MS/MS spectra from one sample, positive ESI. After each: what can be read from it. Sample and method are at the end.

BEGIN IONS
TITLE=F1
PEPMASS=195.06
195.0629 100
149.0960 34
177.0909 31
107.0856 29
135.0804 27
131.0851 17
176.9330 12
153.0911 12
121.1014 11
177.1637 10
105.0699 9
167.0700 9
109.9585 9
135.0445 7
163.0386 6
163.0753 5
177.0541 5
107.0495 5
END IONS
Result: Small ions: 135.0804 C9H11O+, 107.0856 C8H11+, 107.0495 C7H7O+, 105.0699 C8H9+. Retention 37 s.

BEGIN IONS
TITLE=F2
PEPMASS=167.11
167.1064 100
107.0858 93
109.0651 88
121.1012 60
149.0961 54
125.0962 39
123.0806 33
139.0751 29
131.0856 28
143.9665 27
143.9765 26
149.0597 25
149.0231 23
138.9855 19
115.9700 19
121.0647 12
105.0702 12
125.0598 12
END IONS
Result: Unknown. Retention 37 s.

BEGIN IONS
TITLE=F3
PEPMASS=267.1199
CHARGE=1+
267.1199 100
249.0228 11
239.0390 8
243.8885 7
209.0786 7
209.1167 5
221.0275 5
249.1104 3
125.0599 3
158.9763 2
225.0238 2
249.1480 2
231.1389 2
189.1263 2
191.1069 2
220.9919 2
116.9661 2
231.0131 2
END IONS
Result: Small ions: 125.0599 C7H9O2+. Retention 38 s.

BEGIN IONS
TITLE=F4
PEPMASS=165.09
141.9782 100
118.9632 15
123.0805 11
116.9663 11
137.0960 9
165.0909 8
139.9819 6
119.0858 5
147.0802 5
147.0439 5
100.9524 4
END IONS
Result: Small ions: 137.0960 C9H13O+, 123.0805 C8H11O+, 119.0858 C9H11+. Retention 38 s.

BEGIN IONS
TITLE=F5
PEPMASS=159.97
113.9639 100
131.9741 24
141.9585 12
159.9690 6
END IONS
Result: Likely inorganic or metal-containing ion. Retention 40 s.

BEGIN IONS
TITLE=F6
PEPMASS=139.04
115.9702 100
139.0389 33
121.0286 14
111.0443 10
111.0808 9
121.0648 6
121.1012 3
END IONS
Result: Small ions: 111.0443 C6H7O2+. Retention 40 s.

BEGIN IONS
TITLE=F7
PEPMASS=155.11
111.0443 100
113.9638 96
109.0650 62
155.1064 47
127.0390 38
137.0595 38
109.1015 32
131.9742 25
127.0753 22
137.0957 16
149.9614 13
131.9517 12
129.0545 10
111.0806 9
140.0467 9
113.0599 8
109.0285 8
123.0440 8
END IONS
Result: Not annotated. Retention 40 s.

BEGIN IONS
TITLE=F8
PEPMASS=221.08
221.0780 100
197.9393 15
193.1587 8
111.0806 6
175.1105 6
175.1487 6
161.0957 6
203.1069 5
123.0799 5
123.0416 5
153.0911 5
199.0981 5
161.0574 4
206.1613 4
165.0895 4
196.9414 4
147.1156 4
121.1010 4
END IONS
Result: Small ions: 121.1010 C9H13+, 111.0806 C7H11O+. Retention 43 s.

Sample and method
Instrument: qExactive
Method: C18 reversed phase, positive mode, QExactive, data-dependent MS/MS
Run type: blank
Title: Fermentation Festival Samples GNPS
Accession: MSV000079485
